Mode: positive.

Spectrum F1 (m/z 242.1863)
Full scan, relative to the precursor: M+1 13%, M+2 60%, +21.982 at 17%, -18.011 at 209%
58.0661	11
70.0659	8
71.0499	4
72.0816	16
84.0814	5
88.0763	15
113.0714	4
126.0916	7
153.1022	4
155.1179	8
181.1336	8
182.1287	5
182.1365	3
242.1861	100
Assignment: Tentative composition C12H24N3O2+. This spectrum alone may not be enough to confirm it. (p = 0.66). It comes off at 689 s. Energy setting: 40.
Peak assignments: 58.0661 C3H8N+ | 70.0659 C4H8N+ | 71.0499 C4H7O+ | 72.0816 C4H10N+ | 84.0814 C5H10N+ | 88.0763 C4H10NO+ | 113.0714 C5H9N2O+ | 126.0916 C7H12NO+ | 153.1022 C8H13N2O+ | 155.1179 C8H15N2O+ | 181.1336 C10H17N2O+ | 242.1861 C12H24N3O2+ precursor

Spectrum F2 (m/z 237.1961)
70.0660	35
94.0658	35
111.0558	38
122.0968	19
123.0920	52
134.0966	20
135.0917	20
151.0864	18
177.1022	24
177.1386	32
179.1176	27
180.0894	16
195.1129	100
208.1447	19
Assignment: Tentative composition C14H25N2O+. Another ion of the same compound would help confirm this. (p = 0.88) The spectrum may be mixed. It comes off at 695 s. Energy setting: 40.
Peak assignments: 70.0660 C4H8N+ | 94.0658 C6H8N+ | 111.0558 C5H7N2O+ | 123.0920 C7H11N2+ | 177.1386 C11H17N2+

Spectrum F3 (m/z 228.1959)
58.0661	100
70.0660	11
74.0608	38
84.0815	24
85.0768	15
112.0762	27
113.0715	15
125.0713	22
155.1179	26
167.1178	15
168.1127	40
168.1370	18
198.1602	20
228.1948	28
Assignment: Tentative composition C13H26NO2+. (p = 0.58) The spectrum may be mixed. It comes off at 695 s. Energy setting: 40.
Peak assignments: 58.0661 C3H8N+ | 70.0660 C4H8N+ | 74.0608 C3H8NO+ | 84.0815 C5H10N+ | 112.0762 C6H10NO+ | 228.1948 C13H26NO2+ precursor

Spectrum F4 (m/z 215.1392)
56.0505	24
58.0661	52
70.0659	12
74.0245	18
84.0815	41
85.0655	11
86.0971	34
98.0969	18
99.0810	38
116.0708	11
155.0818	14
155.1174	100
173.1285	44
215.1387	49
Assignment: C10H19N2O3+; most likely C10H18N2O3 as [M+H]+. No structure assigned. (p = 0.87) The spectrum may be mixed. It comes off at 690 s. Energy setting: 40.
Peak assignments: 56.0505 C3H6N+ | 58.0661 C3H8N+ | 70.0659 C4H8N+ | 74.0245 C2H4NO2+ | 84.0815 C5H10N+ | 85.0655 C5H9O+ | 86.0971 C5H12N+ | 98.0969 C6H12N+ | 99.0810 C6H11O+ | 116.0708 C5H10NO2+ | 155.0818 C7H11N2O2+ | 173.1285 C8H17N2O2+ | 215.1387 C10H19N2O3+ precursor

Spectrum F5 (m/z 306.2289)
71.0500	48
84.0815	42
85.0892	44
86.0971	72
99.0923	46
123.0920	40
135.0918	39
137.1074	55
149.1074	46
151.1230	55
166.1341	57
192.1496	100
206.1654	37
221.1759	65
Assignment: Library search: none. No confident formula. Small ions: 166.1341 C9H16N3+, 137.1074 C8H13N2+, 123.0920 C7H11N2+, 99.0923 C5H11N2+, 86.0971 C5H12N+, 84.0815 C5H10N+, 71.0500 C4H7O+. Possible markers: 86.0971 (leucine or isoleucine immonium), 84.0815 (lysine or pipecolate immonium). The spectrum may be mixed. It comes off at 694 s. Energy setting: 40.

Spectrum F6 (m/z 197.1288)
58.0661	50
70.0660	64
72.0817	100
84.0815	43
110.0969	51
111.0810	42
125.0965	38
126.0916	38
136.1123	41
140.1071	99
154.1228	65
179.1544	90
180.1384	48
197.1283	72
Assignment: Tentative composition C10H17N2O2+. (p = 0.78) The spectrum may be mixed. It comes off at 695 s. Energy setting: 40.
Peak assignments: 58.0661 C3H8N+ | 70.0660 C4H8N+ | 72.0817 C4H10N+ | 84.0815 C5H10N+ | 110.0969 C7H12N+ | 111.0810 C7H11O+ | 125.0965 C8H13O+ | 126.0916 C7H12NO+ | 136.1123 C9H14N+ | 140.1071 C8H14NO+ | 154.1228 C9H16NO+ | 197.1283 C10H17N2O2+ precursor

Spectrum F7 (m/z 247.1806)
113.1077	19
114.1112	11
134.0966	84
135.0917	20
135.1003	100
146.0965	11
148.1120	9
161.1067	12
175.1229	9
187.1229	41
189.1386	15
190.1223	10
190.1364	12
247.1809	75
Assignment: Tentative composition C15H23N2O+. Another ion of the same compound would help confirm this. The spectrum may be mixed. It comes off at 694 s. Energy setting: 40.

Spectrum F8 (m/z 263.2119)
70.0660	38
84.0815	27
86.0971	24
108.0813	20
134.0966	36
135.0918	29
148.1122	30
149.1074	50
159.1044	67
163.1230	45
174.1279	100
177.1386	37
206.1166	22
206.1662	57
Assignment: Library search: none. No confident formula. Small ions: 108.0813 C7H10N+, 86.0971 C5H12N+, 84.0815 C5H10N+, 70.0660 C4H8N+. Possible markers: 86.0971 (leucine or isoleucine immonium), 84.0815 (lysine or pipecolate immonium), 70.0660 (proline immonium). The spectrum may be mixed. It comes off at 695 s. Energy setting: 40.

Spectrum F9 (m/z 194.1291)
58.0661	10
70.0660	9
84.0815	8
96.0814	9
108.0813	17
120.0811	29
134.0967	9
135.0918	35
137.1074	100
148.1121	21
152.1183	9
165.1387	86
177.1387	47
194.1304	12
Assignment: Tentative composition C10H16N3O+. (p = 0.90) The spectrum may be mixed. It comes off at 690 s. Energy setting: 40.
Peak assignments: 58.0661 C3H8N+ | 70.0660 C4H8N+ | 84.0815 C5H10N+ | 96.0814 C6H10N+ | 108.0813 C7H10N+ | 137.1074 C8H13N2+ | 152.1183 C8H14N3+ | 194.1304 C10H16N3O+ precursor
Chance of each structure for C10H15N3O [M+H]+: Sabcomeline, CON=C(C#N)C1CN2CCC1CC2 26% | something else 74%

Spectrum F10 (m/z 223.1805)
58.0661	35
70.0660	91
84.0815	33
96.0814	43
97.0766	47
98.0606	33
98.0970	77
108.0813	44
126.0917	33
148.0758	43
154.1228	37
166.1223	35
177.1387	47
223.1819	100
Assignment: Tentative composition C13H23N2O+. Another ion of the same compound would help confirm this. (p = 0.90) The spectrum may be mixed. It comes off at 691 s. Energy setting: 40.
Peak assignments: 58.0661 C3H8N+ | 70.0660 C4H8N+ | 84.0815 C5H10N+ | 96.0814 C6H10N+ | 97.0766 C5H9N2+ | 98.0606 C5H8NO+ | 98.0970 C6H12N+ | 108.0813 C7H10N+ | 126.0917 C7H12NO+ | 154.1228 C9H16NO+ | 177.1387 C11H17N2+ | 223.1819 C13H23N2O+ precursor

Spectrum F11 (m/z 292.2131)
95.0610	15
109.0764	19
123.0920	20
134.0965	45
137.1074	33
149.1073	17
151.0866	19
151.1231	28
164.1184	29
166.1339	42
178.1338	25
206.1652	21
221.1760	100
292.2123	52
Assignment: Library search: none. No confident formula. Small ions: 123.0920 C7H11N2+, 109.0764 C6H9N2+, 95.0610 C5H7N2+. The spectrum may be mixed. It comes off at 691 s. Energy setting: 40.

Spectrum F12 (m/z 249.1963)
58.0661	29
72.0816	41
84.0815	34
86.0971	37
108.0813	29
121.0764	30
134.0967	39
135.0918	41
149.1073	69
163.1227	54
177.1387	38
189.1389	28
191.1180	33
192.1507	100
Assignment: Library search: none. No confident formula. Small ions: 121.0764 C7H9N2+, 108.0813 C7H10N+, 86.0971 C5H12N+, 84.0815 C5H10N+, 72.0816 C4H10N+, 58.0661 C3H8N+. Possible markers: 86.0971 (leucine or isoleucine immonium), 84.0815 (lysine or pipecolate immonium). The spectrum may be mixed. It comes off at 694 s. Energy setting: 40.

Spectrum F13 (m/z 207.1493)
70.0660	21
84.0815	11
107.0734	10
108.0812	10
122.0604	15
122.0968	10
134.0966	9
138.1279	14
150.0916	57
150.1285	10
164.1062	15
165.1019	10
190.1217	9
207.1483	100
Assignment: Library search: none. No confident formula. Small ions: 150.1285 C10H16N+, 138.1279 C9H16N+, 108.0812 C7H10N+, 84.0815 C5H10N+, 70.0660 C4H8N+. Possible markers: 84.0815 (lysine or pipecolate immonium), 70.0660 (proline immonium). The spectrum may be mixed. It comes off at 692 s. Energy setting: 40.

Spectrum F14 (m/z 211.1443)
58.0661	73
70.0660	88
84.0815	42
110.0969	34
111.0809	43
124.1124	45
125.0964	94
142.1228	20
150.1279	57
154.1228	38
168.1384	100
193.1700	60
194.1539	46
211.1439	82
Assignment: C11H19N2O2+; most likely C11H18N2O2 as [M+H]+. No structure assigned. (p = 0.78) The spectrum may be mixed. It comes off at 693 s. Energy setting: 40.
Peak assignments: 58.0661 C3H8N+ | 70.0660 C4H8N+ | 84.0815 C5H10N+ | 110.0969 C7H12N+ | 111.0809 C7H11O+ | 124.1124 C8H14N+ | 125.0964 C8H13O+ | 142.1228 C8H16NO+ | 150.1279 C10H16N+ | 154.1228 C9H16NO+ | 168.1384 C10H18NO+ | 211.1439 C11H19N2O2+ precursor

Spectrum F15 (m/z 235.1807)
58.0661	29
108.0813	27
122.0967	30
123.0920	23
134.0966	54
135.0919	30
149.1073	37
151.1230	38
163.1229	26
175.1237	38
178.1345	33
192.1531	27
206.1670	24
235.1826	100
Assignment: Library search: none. No confident formula. Small ions: 123.0920 C7H11N2+, 108.0813 C7H10N+, 58.0661 C3H8N+. The spectrum may be mixed. It comes off at 695 s. Energy setting: 40.

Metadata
Species: Mus musculus
MS platform: Thermo Q Exactive Plus Orbitrap
Material: heart
Genotype: Fgf21 floxed control (wild type)
Time: 8 weeks post-surgery
Treatment: transverse aortic constriction
Method: positive ion mode, reversed phase C18
Sample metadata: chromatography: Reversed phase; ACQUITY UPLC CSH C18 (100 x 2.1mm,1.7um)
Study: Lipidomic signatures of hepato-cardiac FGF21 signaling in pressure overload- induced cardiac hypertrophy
